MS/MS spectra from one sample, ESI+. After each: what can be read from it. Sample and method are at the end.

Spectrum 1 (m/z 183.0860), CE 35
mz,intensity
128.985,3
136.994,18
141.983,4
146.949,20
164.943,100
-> Tentative composition C6H15O6+. A better scan would help confirm this. Much of the strong signal is not assigned to this ion. Observed at 1215 s.

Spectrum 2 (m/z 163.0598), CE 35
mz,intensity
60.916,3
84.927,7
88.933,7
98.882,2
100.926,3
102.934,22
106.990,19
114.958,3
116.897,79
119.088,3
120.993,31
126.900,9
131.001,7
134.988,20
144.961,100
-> Tentative composition C6H11O5+. A better scan would help confirm this. Much of the strong signal is not assigned to this ion. Observed at 1216 s.

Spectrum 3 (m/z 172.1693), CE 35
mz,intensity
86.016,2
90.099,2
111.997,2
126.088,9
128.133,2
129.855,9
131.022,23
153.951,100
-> Tentative composition C10H22NO+. Much of the strong signal is not assigned to this ion. Observed at 1216 s.

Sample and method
Listed for the study as a whole: Petroselinum crispum, blank sample
MS platform: LTQ-FT (Thermo Fisher Scientific)
Sample metadata: organism: Petroselinum crispum; tissue: shoot; cultivar: Paramount; treatment: greenhouse grown, 15N labeled
Title: LC-MS analysis of parsley
